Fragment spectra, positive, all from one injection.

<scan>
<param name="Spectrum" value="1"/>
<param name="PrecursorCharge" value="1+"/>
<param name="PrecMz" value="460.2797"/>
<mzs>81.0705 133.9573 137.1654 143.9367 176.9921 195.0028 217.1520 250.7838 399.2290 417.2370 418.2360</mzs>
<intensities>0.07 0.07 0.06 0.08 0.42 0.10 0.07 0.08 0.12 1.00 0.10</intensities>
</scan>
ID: A weak lead: LPE O-16:1, C21H44NO6P, [M+Na]+. Estimated probability 0.53. It comes off at 382 s.
Assigned peaks: 81.0705 C6H9+; 176.9921 C3H7NaO5P+; 195.0028 C3H9NaO6P+; 399.2290 C19H37NaO5P+ (C2H7NO lost); 417.2370 C19H39NaO6P+ (C2H5N lost)

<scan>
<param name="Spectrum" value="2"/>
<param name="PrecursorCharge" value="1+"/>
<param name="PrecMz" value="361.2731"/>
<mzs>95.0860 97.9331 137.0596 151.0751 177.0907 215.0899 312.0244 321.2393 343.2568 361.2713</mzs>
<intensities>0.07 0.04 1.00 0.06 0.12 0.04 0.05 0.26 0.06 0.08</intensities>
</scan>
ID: Likely formula C23H36O3 ([M+H]+, ion C23H37O3+). Estimated probability 0.73. It comes off at 432 s.
Structure candidates for C23H36O3 [M+H]+, most likely first: [12]-Shogaol, CCCCCCCCCCCC=CC(=O)CCc1ccc(O)c(OC)c1: 0.20; 1-(4-hydroxy-3-methoxyphenyl)hexadec-3-en-5-one, CCCCCCCCCCCC(=O)C=CCCc1ccc(O)c(OC)c1: 0.04; none of these: 0.76
Assigned peaks: 95.0860 C7H11+; 137.0596 C8H9O2+; 151.0751 C9H11O2+; 177.0907 C11H13O2+; 361.2713 C23H37O3+ precursor

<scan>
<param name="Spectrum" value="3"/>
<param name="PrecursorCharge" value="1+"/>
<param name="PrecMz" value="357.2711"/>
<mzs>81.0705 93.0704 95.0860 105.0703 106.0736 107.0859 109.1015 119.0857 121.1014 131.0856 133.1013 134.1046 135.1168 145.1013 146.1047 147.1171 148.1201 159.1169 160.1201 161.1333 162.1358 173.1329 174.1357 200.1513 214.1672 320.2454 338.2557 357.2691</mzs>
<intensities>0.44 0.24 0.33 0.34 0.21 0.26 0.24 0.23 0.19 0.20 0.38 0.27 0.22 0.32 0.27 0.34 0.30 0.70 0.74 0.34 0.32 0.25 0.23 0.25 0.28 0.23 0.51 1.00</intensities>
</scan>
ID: Fragments with one fitting formula: 147.1171 C11H15+, 145.1013 C11H13+, 135.1168 C10H15+, 133.1013 C10H13+, 131.0856 C10H11+, 121.1014 C9H13+, 119.0857 C9H11+, 109.1015 C8H13+, 107.0859 C8H11+, 105.0703 C8H9+, 95.0860 C7H11+, 93.0704 C7H9+, 81.0705 C6H9+. Formula: undetermined. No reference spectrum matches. It comes off at 280 s.

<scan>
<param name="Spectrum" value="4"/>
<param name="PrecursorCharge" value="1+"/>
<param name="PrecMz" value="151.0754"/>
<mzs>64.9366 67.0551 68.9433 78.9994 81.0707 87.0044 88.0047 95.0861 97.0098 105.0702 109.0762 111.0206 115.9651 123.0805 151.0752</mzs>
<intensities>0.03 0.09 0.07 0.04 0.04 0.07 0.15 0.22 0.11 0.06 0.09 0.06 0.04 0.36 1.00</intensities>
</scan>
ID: The ion is C9H11O2+. This scan alone may not settle the call. Estimated probability 0.97. It comes off at 505 s.
Assigned peaks: 67.0551 C5H7+ (C4H4O2 lost); 81.0707 C6H9+ (C3H2O2 lost); 95.0861 C7H11+ (C2O2 lost); 105.0702 C8H9+ (CH2O2 lost); 123.0805 C8H11O+ (CO lost); 151.0752 C9H11O2+ precursor

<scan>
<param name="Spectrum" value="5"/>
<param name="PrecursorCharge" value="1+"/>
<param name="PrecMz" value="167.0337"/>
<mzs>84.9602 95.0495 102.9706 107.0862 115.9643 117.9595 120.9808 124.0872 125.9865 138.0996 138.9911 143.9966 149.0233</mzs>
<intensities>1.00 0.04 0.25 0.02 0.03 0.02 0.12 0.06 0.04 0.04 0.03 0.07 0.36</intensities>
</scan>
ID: Likely formula C8H6O4 ([M+H]+, ion C8H7O4+). Much of the strong signal is not assigned to this ion. It comes off at 366 s.

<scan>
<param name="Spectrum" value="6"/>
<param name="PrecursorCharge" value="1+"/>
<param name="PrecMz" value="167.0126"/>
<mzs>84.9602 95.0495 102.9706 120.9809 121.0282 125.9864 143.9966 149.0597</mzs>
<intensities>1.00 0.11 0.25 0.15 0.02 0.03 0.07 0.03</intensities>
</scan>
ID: Likely inorganic or metal-containing ion. Estimated probability 0.80. It comes off at 337 s.

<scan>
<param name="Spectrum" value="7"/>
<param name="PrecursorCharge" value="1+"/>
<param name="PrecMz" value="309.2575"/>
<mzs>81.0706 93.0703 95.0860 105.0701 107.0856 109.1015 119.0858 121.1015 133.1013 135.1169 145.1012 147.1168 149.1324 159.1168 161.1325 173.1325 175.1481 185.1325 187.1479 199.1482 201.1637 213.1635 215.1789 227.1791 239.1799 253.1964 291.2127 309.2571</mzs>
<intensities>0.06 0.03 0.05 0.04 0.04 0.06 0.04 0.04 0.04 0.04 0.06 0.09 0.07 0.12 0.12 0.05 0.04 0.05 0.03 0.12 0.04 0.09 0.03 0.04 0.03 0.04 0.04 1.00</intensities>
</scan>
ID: Ion formula probably C23H33+. This spectrum alone may not be enough to confirm it. Estimated probability 0.66. It comes off at 270 s.
Assigned peaks: 81.0706 C6H9+; 93.0703 C7H9+; 95.0860 C7H11+; 105.0701 C8H9+; 107.0856 C8H11+; 109.1015 C8H13+; 119.0858 C9H11+; 121.1015 C9H13+; 133.1013 C10H13+; 135.1169 C10H15+; 145.1012 C11H13+; 147.1168 C11H15+; 149.1324 C11H17+; 159.1168 C12H15+; 161.1325 C12H17+; 173.1325 C13H17+; 175.1481 C13H19+; 185.1325 C14H17+; 187.1479 C14H19+; 199.1482 C15H19+; 201.1637 C15H21+; 213.1635 C16H21+ (C7H12 lost); 215.1789 C16H23+ (C7H10 lost); 227.1791 C17H23+ (C6H10 lost); 239.1799 C18H23+ (C5H10 lost); 253.1964 C19H25+ (C4H8 lost); 309.2571 C23H33+ precursor

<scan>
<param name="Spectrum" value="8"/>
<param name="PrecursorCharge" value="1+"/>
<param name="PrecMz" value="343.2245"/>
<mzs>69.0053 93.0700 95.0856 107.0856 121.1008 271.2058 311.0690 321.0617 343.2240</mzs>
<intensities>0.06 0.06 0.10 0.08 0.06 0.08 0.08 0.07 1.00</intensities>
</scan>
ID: Ion formula probably C20H32NaO3+. Estimated probability 0.71. It comes off at 318 s.
Assigned peaks: 93.0700 C7H9+; 95.0856 C7H11+; 107.0856 C8H11+; 121.1008 C9H13+; 271.2058 C19H27O+ (CH5NaO2 lost); 343.2240 C20H32NaO3+ precursor

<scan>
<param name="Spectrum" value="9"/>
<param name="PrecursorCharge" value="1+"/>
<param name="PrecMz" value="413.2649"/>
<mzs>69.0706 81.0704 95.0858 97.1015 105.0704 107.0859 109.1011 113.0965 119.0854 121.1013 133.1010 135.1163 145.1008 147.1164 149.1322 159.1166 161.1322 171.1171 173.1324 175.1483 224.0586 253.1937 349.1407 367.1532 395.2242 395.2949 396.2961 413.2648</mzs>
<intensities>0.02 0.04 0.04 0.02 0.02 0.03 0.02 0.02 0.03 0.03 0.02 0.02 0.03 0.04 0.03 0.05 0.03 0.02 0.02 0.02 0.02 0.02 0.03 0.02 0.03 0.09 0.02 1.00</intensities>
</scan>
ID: Likely formula C24H38O4 ([M+Na]+, ion C24H38NaO4+). Likely class: Steroids and steroid derivatives. Estimated probability 0.91. It comes off at 309 s.
Structure candidates for C24H38O4 [M+Na]+, most likely first: 7alpha-hydroxy-3-oxo-5beta-cholan-24-oate, CC(CCC(=O)O)C1CCC2C3C(O)CC4CC(=O)CCC4(C)C3CCC12C: 0.07; Apocholic acid, CC(CCC(=O)O)C1CCC2=C3CCC4CC(O)CCC4(C)C3CC(O)C21C: 0.07; 3beta,6beta-Dihydroxychol-4-en-24-oic Acid, CC(CCC(=O)O)C1CCC2C3CC(O)C4=CC(O)CCC4(C)C3CCC12C: 0.04; none of these: 0.82
Assigned peaks: 69.0706 C5H9+; 81.0704 C6H9+; 95.0858 C7H11+; 97.1015 C7H13+; 105.0704 C8H9+; 107.0859 C8H11+; 109.1011 C8H13+; 113.0965 C7H13O+; 119.0854 C9H11+; 121.1013 C9H13+; 133.1010 C10H13+; 135.1163 C10H15+; 145.1008 C11H13+; 147.1164 C11H15+; 149.1322 C11H17+; 159.1166 C12H15+; 161.1322 C12H17+; 171.1171 C13H15+; 173.1324 C13H17+; 175.1483 C13H19+; 413.2648 C24H38NaO4+ precursor

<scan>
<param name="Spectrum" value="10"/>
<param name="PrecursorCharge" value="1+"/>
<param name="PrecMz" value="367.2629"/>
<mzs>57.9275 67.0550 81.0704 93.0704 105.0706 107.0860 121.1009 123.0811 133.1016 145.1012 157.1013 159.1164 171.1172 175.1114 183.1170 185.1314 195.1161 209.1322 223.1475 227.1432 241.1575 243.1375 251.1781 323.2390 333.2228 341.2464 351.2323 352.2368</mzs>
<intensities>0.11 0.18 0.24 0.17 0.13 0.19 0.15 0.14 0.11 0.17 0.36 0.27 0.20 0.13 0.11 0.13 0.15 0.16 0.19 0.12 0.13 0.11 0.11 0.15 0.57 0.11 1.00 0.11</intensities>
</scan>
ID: Ion formula probably C25H35O2+. Estimated probability 0.64. It comes off at 268 s.
Structure candidates for C25H38O4 [M+H-2H2O]+, most likely first: 5beta-Cholanic acid 3,7-dione methyl ester, COC(=O)CCC(C)C1CCC2C3C(=O)CC4CC(=O)CCC4(C)C3CCC12C: 0.05; COC(=O)CCC(C)C1CCC2C3C(=O)CC4C5OC5CCC4(C)C3CCC12C: 0.04; Methyl 3,6-dioxo-5beta-cholan-24-oate, COC(=O)CCC(C)C1CCC2C3CC(=O)C4CC(=O)CCC4(C)C3CCC12C: 0.04; none of these: 0.87
Assigned peaks: 67.0550 C5H7+; 81.0704 C6H9+; 93.0704 C7H9+; 105.0706 C8H9+; 107.0860 C8H11+; 121.1009 C9H13+; 123.0811 C8H11O+; 133.1016 C10H13+; 145.1012 C11H13+; 157.1013 C12H13+; 159.1164 C12H15+; 171.1172 C13H15+; 175.1114 C12H15O+; 183.1170 C14H15+; 195.1161 C15H15+; 209.1322 C16H17+; 223.1475 C17H19+; 227.1432 C16H19O+; 243.1375 C16H19O2+; 333.2228 C24H29O+ (CH6O lost); 351.2323 C24H31O2+ (CH4 lost)

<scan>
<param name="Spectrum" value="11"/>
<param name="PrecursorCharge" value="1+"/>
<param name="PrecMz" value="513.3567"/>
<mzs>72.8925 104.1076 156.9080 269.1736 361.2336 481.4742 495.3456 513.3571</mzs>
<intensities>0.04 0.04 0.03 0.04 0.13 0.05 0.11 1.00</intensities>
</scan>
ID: Ion formula probably C30H50NaO5+. This scan alone may not settle the call. It comes off at 348 s.

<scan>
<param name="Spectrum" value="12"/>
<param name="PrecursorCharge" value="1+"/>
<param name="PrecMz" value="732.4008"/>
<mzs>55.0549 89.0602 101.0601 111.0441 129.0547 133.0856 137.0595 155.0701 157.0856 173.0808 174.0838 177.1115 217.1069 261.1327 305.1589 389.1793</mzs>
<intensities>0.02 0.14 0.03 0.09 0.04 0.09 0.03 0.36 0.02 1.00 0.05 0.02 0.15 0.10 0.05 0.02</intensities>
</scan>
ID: Ion formula probably C32H62NO17+. Likely class: Carboxylic acids and derivatives. Estimated probability 0.85. It comes off at 240 s.
Structure candidates for C32H58O17 [M+NH4]+, most likely first: O=C(O)CCCCC(=O)OCCOCCOCCOCCOCCOCCOCCOCCOCCOCCOC(=O)CCCCC(=O)O: 0.10; none of these: 0.90
Assigned peaks: 89.0602 C4H9O2+; 111.0441 C6H7O2+; 133.0856 C6H13O3+; 155.0701 C8H11O3+; 173.0808 C8H13O4+; 217.1069 C10H17O5+; 261.1327 C12H21O6+; 305.1589 C14H25O7+

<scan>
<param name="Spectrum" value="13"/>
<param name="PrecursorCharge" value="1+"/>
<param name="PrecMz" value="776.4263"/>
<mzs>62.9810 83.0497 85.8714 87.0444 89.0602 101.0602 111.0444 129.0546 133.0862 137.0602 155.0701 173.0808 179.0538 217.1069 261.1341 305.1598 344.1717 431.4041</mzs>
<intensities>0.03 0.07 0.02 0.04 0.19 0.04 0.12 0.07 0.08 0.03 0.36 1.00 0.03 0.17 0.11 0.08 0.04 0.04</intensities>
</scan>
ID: Fragments with one fitting formula: 133.0862 C6H13O3+, 129.0546 C6H9O3+, 111.0444 C6H7O2+, 89.0602 C4H9O2+, 83.0497 C5H7O+. Often a marker: 89.0602 (polyethylene glycol unit); isomers are possible. Formula: undetermined. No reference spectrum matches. It comes off at 242 s.

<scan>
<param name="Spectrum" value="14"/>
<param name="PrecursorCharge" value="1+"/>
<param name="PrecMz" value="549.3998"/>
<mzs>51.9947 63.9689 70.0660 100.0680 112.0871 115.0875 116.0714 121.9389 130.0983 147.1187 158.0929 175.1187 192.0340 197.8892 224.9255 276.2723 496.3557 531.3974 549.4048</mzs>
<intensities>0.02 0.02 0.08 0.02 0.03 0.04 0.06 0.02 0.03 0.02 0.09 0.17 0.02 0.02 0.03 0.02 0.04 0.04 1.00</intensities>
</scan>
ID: Likely formula C30H52N4O5 ([M+H]+, ion C30H53N4O5+). Likely class: Steroids and steroid derivatives. Estimated probability 0.89. It comes off at 273 s.
Assigned peaks: 51.9947 C3O+•; 70.0660 C4H8N+; 112.0871 C5H10N3+; 115.0875 C5H11N2O+; 116.0714 C5H10NO2+; 130.0983 C5H12N3O+; 158.0929 C6H12N3O2+; 175.1187 C6H15N4O2+; 496.3557 C30H46N3O3+ (2 H2O + NH3 lost); 549.4048 C30H53N4O5+ precursor

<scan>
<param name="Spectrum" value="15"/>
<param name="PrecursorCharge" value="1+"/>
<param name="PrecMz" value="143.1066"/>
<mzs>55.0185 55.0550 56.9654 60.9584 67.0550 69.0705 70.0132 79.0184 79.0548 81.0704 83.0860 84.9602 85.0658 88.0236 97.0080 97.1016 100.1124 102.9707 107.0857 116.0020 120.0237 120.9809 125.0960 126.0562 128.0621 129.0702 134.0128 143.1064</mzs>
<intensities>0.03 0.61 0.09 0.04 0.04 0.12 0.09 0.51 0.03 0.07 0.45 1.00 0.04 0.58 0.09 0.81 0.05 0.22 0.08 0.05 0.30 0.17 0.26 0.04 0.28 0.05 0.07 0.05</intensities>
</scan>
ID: Likely formula C8H14O2 ([M+H]+, ion C8H15O2+). Much of the strong signal is not assigned to this ion. It comes off at 264 s.

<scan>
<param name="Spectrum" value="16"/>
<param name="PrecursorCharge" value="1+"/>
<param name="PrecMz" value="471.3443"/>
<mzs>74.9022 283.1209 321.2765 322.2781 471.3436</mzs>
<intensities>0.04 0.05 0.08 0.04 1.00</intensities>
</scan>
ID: Ion formula probably C28H48NaO4+. It comes off at 449 s.

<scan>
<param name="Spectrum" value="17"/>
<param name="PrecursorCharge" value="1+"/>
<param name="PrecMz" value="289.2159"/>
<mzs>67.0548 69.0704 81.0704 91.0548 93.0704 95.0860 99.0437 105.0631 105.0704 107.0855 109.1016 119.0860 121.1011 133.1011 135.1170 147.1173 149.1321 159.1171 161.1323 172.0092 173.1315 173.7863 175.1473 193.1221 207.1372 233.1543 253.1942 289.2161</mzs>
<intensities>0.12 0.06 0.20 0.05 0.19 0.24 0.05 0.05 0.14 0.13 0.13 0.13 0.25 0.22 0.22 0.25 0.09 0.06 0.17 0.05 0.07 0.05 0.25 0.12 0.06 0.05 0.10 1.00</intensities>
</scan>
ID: The ion is C19H29O2+. Estimated probability 1.00. It comes off at 403 s.
Assigned peaks: 67.0548 C5H7+; 69.0704 C5H9+; 81.0704 C6H9+; 91.0548 C7H7+; 93.0704 C7H9+; 95.0860 C7H11+; 99.0437 C5H7O2+; 105.0704 C8H9+; 107.0855 C8H11+; 109.1016 C8H13+; 119.0860 C9H11+; 121.1011 C9H13+; 133.1011 C10H13+; 135.1170 C10H15+; 147.1173 C11H15+; 149.1321 C11H17+; 159.1171 C12H15+; 161.1323 C12H17+; 193.1221 C12H17O2+ (C7H12 lost); 233.1543 C15H21O2+ (C4H8 lost); 289.2161 C19H29O2+ precursor

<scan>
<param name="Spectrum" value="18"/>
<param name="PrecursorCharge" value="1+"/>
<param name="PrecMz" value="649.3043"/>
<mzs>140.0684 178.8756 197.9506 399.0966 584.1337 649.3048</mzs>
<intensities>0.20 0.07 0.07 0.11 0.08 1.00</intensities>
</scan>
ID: Ion formula probably C28H50NaO15+. Another ion of the same compound would help confirm this. It comes off at 234 s.

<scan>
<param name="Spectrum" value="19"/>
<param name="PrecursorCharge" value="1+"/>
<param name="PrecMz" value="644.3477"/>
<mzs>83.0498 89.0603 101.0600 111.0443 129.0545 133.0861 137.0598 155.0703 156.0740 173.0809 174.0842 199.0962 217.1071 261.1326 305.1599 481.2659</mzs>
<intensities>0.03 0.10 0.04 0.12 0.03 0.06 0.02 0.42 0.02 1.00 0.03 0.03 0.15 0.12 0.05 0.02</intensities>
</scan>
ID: Ion formula probably C28H54NO15+. Likely class: Carboxylic acids and derivatives. Estimated probability 0.77. It comes off at 233 s.
Assigned peaks: 89.0603 C4H9O2+; 111.0443 C6H7O2+; 133.0861 C6H13O3+; 155.0703 C8H11O3+; 173.0809 C8H13O4+; 217.1071 C10H17O5+; 305.1599 C14H25O7+

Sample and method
Organism or sample type: Rattus norvegicus
MS platform: Q Exactive
Treatment: control diet
Sleep: sleep deprivation
Strain: Sprague Dawley
Time: time point 3
Method: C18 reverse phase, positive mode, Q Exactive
Material: feces
Latitude and longitude as deposited: 42.06 N, 87.67 W
Extract: methanol-water methanol-water (1:1)
Title: ONR Primary - Stool and Plasma
Tags: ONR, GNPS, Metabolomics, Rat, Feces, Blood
